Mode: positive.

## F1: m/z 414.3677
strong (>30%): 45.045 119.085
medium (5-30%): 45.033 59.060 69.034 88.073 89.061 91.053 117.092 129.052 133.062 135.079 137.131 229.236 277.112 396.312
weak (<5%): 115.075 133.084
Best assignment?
Fragments with one fitting formula: 119.085 C9H11+, 89.061 C4H9O2+, 69.034 C4H5O+, 59.060 C2H7N2+, 45.033 C2H5O+. Formula candidates: C23H48N3O3+, score 0.31. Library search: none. RT = 13.0 min

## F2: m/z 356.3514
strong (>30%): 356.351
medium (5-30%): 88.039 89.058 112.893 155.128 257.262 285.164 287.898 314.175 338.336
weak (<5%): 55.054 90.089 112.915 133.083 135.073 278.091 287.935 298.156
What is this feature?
Best ion formula, uncertain: C22H46NO2+. RT = 13.0 min

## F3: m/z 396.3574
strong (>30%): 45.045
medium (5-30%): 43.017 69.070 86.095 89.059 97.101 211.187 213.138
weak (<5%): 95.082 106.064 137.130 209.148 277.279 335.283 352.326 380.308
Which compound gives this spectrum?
Formula candidates: C23H46N3O2+, score 0.53. Top candidate: [M+H]+ of C23H45N3O2. If C23H46N3O2+: main product ions: 97.101 C7H13+, 69.070 C5H9+, 43.017 C2H3O+. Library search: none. RT = 13.1 min

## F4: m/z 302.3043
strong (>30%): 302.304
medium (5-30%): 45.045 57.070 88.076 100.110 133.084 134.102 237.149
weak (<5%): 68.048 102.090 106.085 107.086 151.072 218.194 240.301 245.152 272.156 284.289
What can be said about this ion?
Ion formula C18H40NO2+; adduct and structure open. RT = 13.1 min

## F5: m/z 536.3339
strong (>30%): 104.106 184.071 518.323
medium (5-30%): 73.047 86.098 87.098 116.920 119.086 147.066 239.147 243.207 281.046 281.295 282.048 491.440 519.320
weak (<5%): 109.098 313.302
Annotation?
Losses from the precursor: H2O to 518.323. Fragments with one fitting formula: 119.086 C9H11+, 104.106 C5H14NO+. Often a marker: 104.106 (choline); isomers are possible. Formula: undetermined. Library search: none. RT = 13.2 min

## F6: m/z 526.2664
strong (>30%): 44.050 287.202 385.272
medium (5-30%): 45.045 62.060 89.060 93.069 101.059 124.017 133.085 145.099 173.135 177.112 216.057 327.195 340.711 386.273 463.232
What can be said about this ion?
Fragments with one fitting formula: 93.069 C7H9+, 89.060 C4H9O2+, 62.060 C2H8NO+, 44.050 C2H6N+. Often a marker: 89.060 (polyethylene glycol unit); isomers are possible. Formula: undetermined. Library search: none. RT = 13.5 min

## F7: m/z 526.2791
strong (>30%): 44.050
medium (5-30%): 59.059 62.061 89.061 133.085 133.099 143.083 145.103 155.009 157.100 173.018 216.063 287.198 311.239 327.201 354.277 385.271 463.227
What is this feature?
Fragments with one fitting formula: 157.100 C12H13+, 89.061 C4H9O2+, 62.061 C2H8NO+, 59.059 C2H7N2+, 44.050 C2H6N+. Formula: undetermined. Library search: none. RT = 13.5 min

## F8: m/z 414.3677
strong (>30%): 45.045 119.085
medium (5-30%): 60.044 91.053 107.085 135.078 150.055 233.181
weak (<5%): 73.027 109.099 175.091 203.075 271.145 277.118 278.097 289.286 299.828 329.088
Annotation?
Fragments with one fitting formula: 119.085 C9H11+, 107.085 C8H11+, 91.053 C7H7+, 60.044 C2H6NO+. Formula candidates: C23H48N3O3+, score 0.44. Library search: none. RT = 13.6 min

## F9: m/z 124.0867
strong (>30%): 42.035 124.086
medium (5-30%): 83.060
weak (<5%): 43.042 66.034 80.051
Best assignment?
Ion C6H10N3+, likely [M+H]+ of C6H9N3; structure open. (p = 0.86). RT = 14.0 min.
Candidates for C6H9N3 [M+H]+, with the chance of each: 2,4,6-trimethyl-1,3,5-triazine, Cc1nc(C)nc(C)n1 0.16; not listed 0.84
Assigned peaks: 42.035 = C2H4N+ (C4H6N2 lost); 83.060 = C4H7N2+ (C2H3N lost); 124.086 = C6H10N3+ (precursor)

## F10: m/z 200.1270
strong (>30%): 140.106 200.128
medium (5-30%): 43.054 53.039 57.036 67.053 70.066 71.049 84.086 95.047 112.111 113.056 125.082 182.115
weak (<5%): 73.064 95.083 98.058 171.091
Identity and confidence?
Ion formula C10H18NO3+; adduct and structure open. A better scan would help confirm this. (p = 0.97). RT = 14.5 min.
Assigned peaks: 43.054 = C3H7+; 53.039 = C4H5+; 71.049 = C4H7O+; 140.106 = C8H14NO+ (C2H4O2 lost); 200.128 = C10H18NO3+ (precursor)

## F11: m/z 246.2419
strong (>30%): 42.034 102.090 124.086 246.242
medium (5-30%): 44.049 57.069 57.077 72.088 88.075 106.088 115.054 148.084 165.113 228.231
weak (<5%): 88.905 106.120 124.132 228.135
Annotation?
Ion C14H32NO2+, likely [M+H]+ of C14H31NO2; structure open. RT = 14.6 min

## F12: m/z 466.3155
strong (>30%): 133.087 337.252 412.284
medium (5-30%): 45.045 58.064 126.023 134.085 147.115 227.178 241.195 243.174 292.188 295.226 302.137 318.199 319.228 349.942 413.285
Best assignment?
Tentatively glycocholic acid, CC(CCC(=O)NCC(=O)O)C1CCC2C3C(O)CC4CC(O)CCC4(C)C3CC(O)C12C or a related isomer (C26H43NO6, [M+H]+). Likely class: Steroids and steroid derivatives. (p = 0.58). RT = 14.9 min.
Assigned peaks: 58.064 = C3H8N+; 227.178 = C17H23+; 241.195 = C18H25+; 243.174 = C17H23O+; 295.226 = C18H31O3+; 318.199 = C23H26O+•; 319.228 = C20H31O3+; 337.252 = C24H33O+; 412.284 = C26H38NO3+ (3 H2O lost)

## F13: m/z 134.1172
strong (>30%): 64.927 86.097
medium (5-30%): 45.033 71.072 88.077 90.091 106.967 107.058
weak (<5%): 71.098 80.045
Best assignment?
Ion C6H16NO2+, likely [M+H]+ of C6H15NO2; structure open. (p = 0.89). RT = 14.9 min.
Assigned peaks: 45.033 = C2H5O+ (C4H11NO lost); 86.097 = C5H12N+ (CH4O2 lost); 88.077 = C4H10NO+ (C2H6O lost); 90.091 = C4H12NO+ (C2H4O lost)

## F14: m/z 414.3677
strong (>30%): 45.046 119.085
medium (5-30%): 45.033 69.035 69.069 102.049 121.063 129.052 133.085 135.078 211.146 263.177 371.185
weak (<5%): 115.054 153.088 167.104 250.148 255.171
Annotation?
Fragments with one fitting formula: 119.085 C9H11+, 69.069 C5H9+, 45.033 C2H5O+. Formula: undetermined. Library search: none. RT = 15.0 min

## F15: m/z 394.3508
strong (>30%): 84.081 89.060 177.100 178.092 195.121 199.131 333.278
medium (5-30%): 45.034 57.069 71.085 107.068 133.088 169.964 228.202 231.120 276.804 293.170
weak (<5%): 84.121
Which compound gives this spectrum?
Ion formula C21H48NO5+; adduct and structure open. A better scan would help confirm this. RT = 15.1 min

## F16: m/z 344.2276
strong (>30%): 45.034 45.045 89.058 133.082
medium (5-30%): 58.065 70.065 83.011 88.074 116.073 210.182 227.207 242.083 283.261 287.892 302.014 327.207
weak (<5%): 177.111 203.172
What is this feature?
Best ion formula, uncertain: C14H34NO8+. A better scan would help confirm this. RT = 15.2 min

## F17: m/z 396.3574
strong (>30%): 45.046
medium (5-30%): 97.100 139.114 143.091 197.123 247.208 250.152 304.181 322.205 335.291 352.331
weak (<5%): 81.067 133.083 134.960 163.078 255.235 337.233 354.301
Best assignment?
Fragments with one fitting formula: 97.100 C7H13+. Formula candidates: C23H46N3O2+, score 0.22. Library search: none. RT = 15.2 min

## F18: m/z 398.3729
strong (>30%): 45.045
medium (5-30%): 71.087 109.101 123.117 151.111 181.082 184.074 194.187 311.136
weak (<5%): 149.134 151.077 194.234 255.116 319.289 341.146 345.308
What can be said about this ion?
Fragments with one fitting formula: 123.117 C9H15+, 109.101 C8H13+. Formula candidates: C23H48N3O2+, score 0.34. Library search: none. RT = 15.4 min

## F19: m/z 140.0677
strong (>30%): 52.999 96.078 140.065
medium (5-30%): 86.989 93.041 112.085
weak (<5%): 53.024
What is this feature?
Ion C5H11NNaO2+, likely [M+Na]+ of C5H11NO2; structure open. (p = 0.79). RT = 16.1 min.
Candidates for C5H11NO2 [M+Na]+, with the chance of each: Amyl nitrite, CC(C)CCON=O 0.21; not listed 0.79
Assigned peaks: 52.999 = CH2NaO+ (C4H9NO lost); 96.078 = C4H11NNa+ (CO2 lost)

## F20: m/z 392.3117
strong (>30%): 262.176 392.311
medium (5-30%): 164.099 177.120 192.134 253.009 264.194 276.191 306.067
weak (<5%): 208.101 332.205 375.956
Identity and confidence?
Formula candidates: C19H42N3O5+, score 0.12. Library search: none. RT = 16.1 min

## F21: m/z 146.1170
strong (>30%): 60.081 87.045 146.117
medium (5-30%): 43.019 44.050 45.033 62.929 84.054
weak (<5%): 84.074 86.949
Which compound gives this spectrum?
Ion C7H16NO2+, likely [M]+ of C7H16NO2; structure open. (p = 0.89). RT = 16.4 min.
Candidates for C7H16NO2 [M]+, with the chance of each: Deoxycarnitine, C[N+](C)(C)CCCC(=O)O 0.49; Acetylcholine, CC(=O)OCC[N+](C)(C)C 0.10; not listed 0.41
Assigned peaks: 43.019 = C2H3O+; 44.050 = C2H6N+; 45.033 = C2H5O+; 60.081 = C3H10N+ (C4H6O2 lost); 87.045 = C4H7O2+ (C3H9N lost); 146.117 = C7H16NO2+ (precursor)

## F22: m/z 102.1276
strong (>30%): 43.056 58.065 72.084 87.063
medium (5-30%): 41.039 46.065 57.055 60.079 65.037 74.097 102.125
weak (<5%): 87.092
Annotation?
Ion formula C6H16N+; adduct and structure open. Another ion of the same compound would help confirm this. RT = 17.0 min

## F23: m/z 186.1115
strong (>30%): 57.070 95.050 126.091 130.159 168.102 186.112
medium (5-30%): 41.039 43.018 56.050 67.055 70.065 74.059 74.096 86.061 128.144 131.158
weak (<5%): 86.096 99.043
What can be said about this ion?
Ion C9H16NO3+, likely [M+H]+ of C9H15NO3; structure open. (p = 0.87). RT = 17.1 min.
Candidates for C9H15NO3 [M+H]+, with the chance of each: Ecgonine, CN1C2CCC1C(C(=O)O)C(O)C2 0.12; not listed 0.88
Assigned peaks: 41.039 = C3H5+; 43.018 = C2H3O+; 56.050 = C3H6N+; 57.070 = C4H9+; 70.065 = C4H8N+; 74.059 = C3H8NO+; 74.096 = C4H12N+; 86.061 = C4H8NO+; 86.096 = C5H12N+; 95.050 = C6H7O+ (C3H9NO2 lost); 99.043 = C5H7O2+ (C4H9NO lost); 126.091 = C7H12NO+ (C2H4O2 lost); 168.102 = C9H14NO2+ (H2O lost); 186.112 = C9H16NO3+ (precursor)

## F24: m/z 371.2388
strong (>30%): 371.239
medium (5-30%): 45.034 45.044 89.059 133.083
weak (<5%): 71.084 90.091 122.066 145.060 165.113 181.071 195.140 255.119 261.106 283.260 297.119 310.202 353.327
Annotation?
Fragments with one fitting formula: 145.060 C5H9N2O3+, 90.091 C4H12NO+, 89.059 C4H9O2+, 45.034 C2H5O+. Often a marker: 89.059 (polyethylene glycol unit); isomers are possible. Formula: undetermined. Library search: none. RT = 17.5 min

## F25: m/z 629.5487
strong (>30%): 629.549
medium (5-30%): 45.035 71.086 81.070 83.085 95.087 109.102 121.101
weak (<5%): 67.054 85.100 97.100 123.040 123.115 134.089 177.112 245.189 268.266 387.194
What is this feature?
Fragments with one fitting formula: 121.101 C9H13+, 109.102 C8H13+, 97.100 C7H13+, 85.100 C6H13+, 83.085 C6H11+, 81.070 C6H9+, 71.086 C5H11+, 67.054 C5H7+. Formula: undetermined. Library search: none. RT = 17.6 min

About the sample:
Organism or sample type: Homo sapiens
Mass spectrometer: 6545 Q-TOF LC/MS
Study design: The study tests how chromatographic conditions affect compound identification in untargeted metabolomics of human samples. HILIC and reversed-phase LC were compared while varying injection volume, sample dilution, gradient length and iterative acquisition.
Dose: 2 uL injection
Title: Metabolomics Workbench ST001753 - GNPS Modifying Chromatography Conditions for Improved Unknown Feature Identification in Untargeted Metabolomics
